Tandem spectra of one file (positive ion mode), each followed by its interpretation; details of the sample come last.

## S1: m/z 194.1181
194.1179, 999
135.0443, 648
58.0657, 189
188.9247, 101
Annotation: Tentatively (4-carboxyphenyl)methyl-trimethylazanium, C[N+](C)(C)Cc1ccc(C(=O)O)cc1 (C11H16NO2, [M]+). Estimated probability 0.57. tR 2 s.
Fragment ions: 194.1179 C11H16NO2+ (precursor); 135.0443 C8H7O2+ loss of C3H9N; 58.0657 C3H8N+
Possible structures for C11H16NO2 [M]+ (probability): (4-carboxyphenyl)methyl-trimethylazanium, C[N+](C)(C)Cc1ccc(C(=O)O)cc1, p=0.57; (3-carboxyphenyl)methyl-trimethylazanium, C[N+](C)(C)Cc1cccc(C(=O)O)c1, p=0.06; none of these, p=0.37

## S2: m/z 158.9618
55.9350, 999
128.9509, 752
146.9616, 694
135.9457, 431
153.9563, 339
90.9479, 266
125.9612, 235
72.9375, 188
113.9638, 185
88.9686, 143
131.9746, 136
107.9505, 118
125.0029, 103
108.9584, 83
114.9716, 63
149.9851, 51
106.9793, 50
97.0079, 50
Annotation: Reads as inorganic or metal-containing ion. Estimated probability 0.80. tR 3 s.

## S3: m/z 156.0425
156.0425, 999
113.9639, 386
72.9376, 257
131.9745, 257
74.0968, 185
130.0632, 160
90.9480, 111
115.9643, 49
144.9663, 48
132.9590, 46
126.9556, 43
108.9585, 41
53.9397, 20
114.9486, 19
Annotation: Reads as inorganic or metal-containing ion. This scan alone may not settle the call. Estimated probability 0.76. tR 3 s.

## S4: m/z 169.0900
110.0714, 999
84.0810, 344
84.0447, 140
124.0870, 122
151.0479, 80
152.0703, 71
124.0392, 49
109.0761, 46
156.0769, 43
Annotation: Formula: undetermined. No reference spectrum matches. tR 13 s.

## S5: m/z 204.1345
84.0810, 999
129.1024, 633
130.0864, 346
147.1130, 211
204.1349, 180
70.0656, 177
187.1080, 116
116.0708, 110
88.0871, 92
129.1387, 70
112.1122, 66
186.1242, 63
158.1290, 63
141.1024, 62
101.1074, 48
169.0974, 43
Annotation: Likely GK dipeptide, NCCCCC(NC(=O)CN)C(=O)O or a close isomer (C8H17N3O3, [M+H]+). Class: Carboxylic acids and derivatives. Estimated probability 0.73. tR 13 s.
Fragment ions: 204.1349 C8H18N3O3+ (precursor); 187.1080 C8H15N2O3+ loss of NH3; 186.1242 C8H16N3O2+ loss of H2O; 169.0974 C8H13N2O2+ loss of H2O + NH3; 158.1290 C7H16N3O+ loss of CH2O2; 147.1130 C6H15N2O2+ loss of C2H3NO; 141.1024 C7H13N2O+ loss of CH5NO2; 130.0864 C6H12NO2+ loss of C2H6N2O; 129.1387 C7H17N2+ loss of CHNO3; 116.0708 C5H10NO2+ loss of C3H8N2O; 112.1122 C7H14N+ loss of CH4N2O3; 101.1074 C5H13N2+; 88.0871 C3H10N3+; 84.0810 C5H10N+; 70.0656 C4H8N+
Possible structures for C8H17N3O3 [M+H]+ (probability): GK dipeptide, NCCCCC(NC(=O)CN)C(=O)O, p=0.73; none of these, p=0.27

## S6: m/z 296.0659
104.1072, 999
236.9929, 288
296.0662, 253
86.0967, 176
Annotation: Likely Glycero-3-phosphocholine, C[N+](C)(C)CCOP(=O)([O-])OCC(O)CO (C8H20NO6P, [M+K]+). Class: Glycerophospholipids. Estimated probability 0.87. tR 14 s.
Fragment ions: 296.0662 C8H20KNO6P+ (precursor); 236.9929 C5H11KO6P+ (*CCOP(=O)([O-])OCC(O)CO); 104.1072 C5H14NO+ choline; 86.0967 C5H12N+
Possible structures for C8H20NO6P [M+K]+ (probability): Glycero-3-phosphocholine, C[N+](C)(C)CCOP(=O)([O-])OCC(O)CO, p=0.87; none of these, p=0.13

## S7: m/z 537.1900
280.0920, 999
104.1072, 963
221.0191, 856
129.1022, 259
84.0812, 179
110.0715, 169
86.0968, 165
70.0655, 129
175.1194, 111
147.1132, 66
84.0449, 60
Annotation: By mass alone: 147.1132 C6H15N2O2+, 110.0715 C5H8N3+, 104.1072 C5H14NO+, 86.0968 C5H12N+, 84.0812 C5H10N+, 84.0449 C4H6NO+, 70.0655 C4H8N+. Often a marker: 110.0715 (histidine immonium), 104.1072 (choline), 86.0968 (leucine or isoleucine immonium); isomers are possible. Formula: undetermined. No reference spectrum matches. tR 15 s.

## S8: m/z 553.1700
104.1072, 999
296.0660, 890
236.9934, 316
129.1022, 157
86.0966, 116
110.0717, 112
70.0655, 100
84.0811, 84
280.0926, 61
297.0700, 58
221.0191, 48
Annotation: By mass alone: 104.1072 C5H14NO+, 86.0966 C5H12N+, 84.0811 C5H10N+, 70.0655 C4H8N+. Often a marker: 104.1072 (choline); isomers are possible. Formula: undetermined. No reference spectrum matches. tR 15 s.

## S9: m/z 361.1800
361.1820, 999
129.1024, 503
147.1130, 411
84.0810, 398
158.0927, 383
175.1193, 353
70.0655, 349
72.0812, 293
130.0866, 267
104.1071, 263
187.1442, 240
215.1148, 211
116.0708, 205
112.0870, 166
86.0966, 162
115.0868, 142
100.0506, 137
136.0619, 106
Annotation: By mass alone: 158.0927 C6H12N3O2+, 147.1130 C6H15N2O2+, 136.0619 C5H6N5+, 130.0866 C6H12NO2+, 116.0708 C5H10NO2+, 115.0868 C5H11N2O+, 112.0870 C5H10N3+, 104.1071 C5H14NO+, 100.0506 C3H6N3O+, 86.0966 C5H12N+, 84.0810 C5H10N+, 72.0812 C4H10N+, 70.0655 C4H8N+. Often a marker: 136.0619 (protonated adenine), 104.1071 (choline), 86.0966 (leucine or isoleucine immonium); isomers are possible. Formula: undetermined. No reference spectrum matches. tR 16 s.

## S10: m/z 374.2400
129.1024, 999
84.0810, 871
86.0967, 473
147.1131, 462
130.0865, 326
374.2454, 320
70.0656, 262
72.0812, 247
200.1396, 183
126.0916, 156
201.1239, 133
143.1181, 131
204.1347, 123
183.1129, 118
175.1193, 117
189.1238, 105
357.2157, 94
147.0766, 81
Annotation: Tentatively asparagylleucyllysine, CC(C)CC(NC(=O)C(N)CC(N)=O)C(=O)NC(CCCCN)C(=O)O or a related isomer (C16H31N5O5, [M+H]+). Class: Polypeptides. Estimated probability 0.52. tR 16 s.
Fragment ions: 204.1347 C8H18N3O3+; 201.1239 C9H17N2O3+; 200.1396 C9H18N3O2+; 189.1238 C8H17N2O3+; 183.1129 C9H15N2O2+; 175.1193 C6H15N4O2+; 147.1131 C6H15N2O2+; 147.0766 C5H11N2O3+; 143.1181 C7H15N2O+; 130.0865 C6H12NO2+; 126.0916 C7H12NO+; 86.0967 C5H12N+; 84.0810 C5H10N+; 72.0812 C4H10N+; 70.0656 C4H8N+
Possible structures for C16H31N5O5 [M+H]+ (probability): asparagylleucyllysine, CC(C)CC(NC(=O)C(N)CC(N)=O)C(=O)NC(CCCCN)C(=O)O, p=0.21; asparagylisoleucyllysine, CCC(C)C(NC(=O)C(N)CC(N)=O)C(=O)NC(CCCCN)C(=O)O, p=0.07; none of these, p=0.72

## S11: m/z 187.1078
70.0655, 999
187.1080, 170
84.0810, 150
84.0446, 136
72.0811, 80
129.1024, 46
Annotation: C8H15N2O3+; most likely C8H14N2O3 as [M+H]+. No structure assigned. Class: Carboxylic acids and derivatives. Estimated probability 0.85. tR 17 s.
Fragment ions: 187.1080 C8H15N2O3+ (precursor); 84.0810 C5H10N+; 84.0446 C4H6NO+; 72.0811 C4H10N+; 70.0655 C4H8N+
Possible structures for C8H14N2O3 [M+H]+ (probability): H-pro-ala-oh, CC(NC(=O)C1CCCN1)C(=O)O, p=0.38; none of these, p=0.62

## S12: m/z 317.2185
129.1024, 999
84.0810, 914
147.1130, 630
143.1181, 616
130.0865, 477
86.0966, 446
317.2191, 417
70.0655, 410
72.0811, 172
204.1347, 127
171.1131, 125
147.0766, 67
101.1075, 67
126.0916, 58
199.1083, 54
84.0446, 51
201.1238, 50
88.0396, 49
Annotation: Tentatively isoleucylglycyllysine, CCC(C)C(N)C(=O)NCC(=O)NC(CCCCN)C(=O)O or a related isomer (C14H28N4O4, [M+H]+). Estimated probability 0.52. tR 17 s.
Fragment ions: 317.2191 C14H29N4O4+ (precursor); 204.1347 C8H18N3O3+; 201.1238 C9H17N2O3+; 199.1083 C9H15N2O3+; 171.1131 C8H15N2O2+; 147.1130 C6H15N2O2+; 147.0766 C5H11N2O3+; 143.1181 C7H15N2O+; 130.0865 C6H12NO2+; 126.0916 C7H12NO+; 101.1075 C5H13N2+; 88.0396 C3H6NO2+; 86.0966 C5H12N+; 84.0810 C5H10N+; 84.0446 C4H6NO+; 72.0811 C4H10N+; 70.0655 C4H8N+
Possible structures for C14H28N4O4 [M+H]+ (probability): leucylglycyllysine, CC(C)CC(N)C(=O)NCC(=O)NC(CCCCN)C(=O)O, p=0.09; isoleucylglycyllysine, CCC(C)C(N)C(=O)NCC(=O)NC(CCCCN)C(=O)O, p=0.07; glycylisoleucyllysine, CCC(C)C(NC(=O)CN)C(=O)NC(CCCCN)C(=O)O, p=0.04; none of these, p=0.80

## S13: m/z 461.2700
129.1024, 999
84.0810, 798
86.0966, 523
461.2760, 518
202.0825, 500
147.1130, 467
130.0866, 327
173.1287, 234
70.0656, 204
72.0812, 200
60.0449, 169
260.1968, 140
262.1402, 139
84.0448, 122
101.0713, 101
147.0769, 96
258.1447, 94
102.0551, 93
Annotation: By mass alone: 173.1287 C8H17N2O2+, 147.1130 C6H15N2O2+, 147.0769 C5H11N2O3+, 130.0866 C6H12NO2+, 102.0551 C4H8NO2+, 101.0713 C4H9N2O+, 86.0966 C5H12N+, 84.0810 C5H10N+, 84.0448 C4H6NO+, 72.0812 C4H10N+, 70.0656 C4H8N+, 60.0449 C2H6NO+. Often a marker: 86.0966 (leucine or isoleucine immonium), 84.0810 (lysine or pipecolate immonium), 70.0656 (proline immonium); isomers are possible. Formula: undetermined. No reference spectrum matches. tR 17 s.

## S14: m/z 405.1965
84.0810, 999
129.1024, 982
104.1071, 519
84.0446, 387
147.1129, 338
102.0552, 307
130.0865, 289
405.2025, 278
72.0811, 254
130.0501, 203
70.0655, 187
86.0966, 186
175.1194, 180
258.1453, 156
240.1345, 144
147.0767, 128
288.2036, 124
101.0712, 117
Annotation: C16H29N4O8+; most likely C16H28N4O8 as [M+H]+. No structure assigned. Estimated probability 0.87. tR 18 s.
Fragment ions: 405.2025 C16H29N4O8+ (precursor); 258.1453 C11H20N3O4+; 240.1345 C11H18N3O3+; 175.1194 C6H15N4O2+; 147.1129 C6H15N2O2+; 147.0767 C5H11N2O3+; 130.0865 C6H12NO2+; 130.0501 C5H8NO3+; 104.1071 C5H14NO+; 102.0552 C4H8NO2+; 101.0712 C4H9N2O+; 86.0966 C5H12N+; 84.0810 C5H10N+; 84.0446 C4H6NO+; 72.0811 C4H10N+; 70.0655 C4H8N+
Possible structures for C16H28N4O8 [M+H]+ (probability): glutamylglutamyllysine, NCCCCC(NC(=O)C(CCC(=O)O)NC(=O)C(N)CCC(=O)O)C(=O)O, p=0.11; none of these, p=0.89

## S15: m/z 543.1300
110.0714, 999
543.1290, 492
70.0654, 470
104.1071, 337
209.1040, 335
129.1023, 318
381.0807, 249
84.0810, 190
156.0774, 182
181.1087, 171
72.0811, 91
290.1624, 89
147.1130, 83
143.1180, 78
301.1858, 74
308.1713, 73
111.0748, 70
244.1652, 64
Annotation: By mass alone: 147.1130 C6H15N2O2+, 143.1180 C7H15N2O+, 110.0714 C5H8N3+, 104.1071 C5H14NO+, 84.0810 C5H10N+, 72.0811 C4H10N+, 70.0654 C4H8N+. Often a marker: 110.0714 (histidine immonium), 104.1071 (choline), 84.0810 (lysine or pipecolate immonium); isomers are possible. Formula: undetermined. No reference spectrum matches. tR 18 s.

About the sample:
Organism or sample type: Mus musculus
MS platform: Q Exactive
Material: duodenum
Extract: methanol-water (1:1)
Method: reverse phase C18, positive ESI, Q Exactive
Data set: ABX 3D Mouse Plates 1-16
Tags: 3DMouse
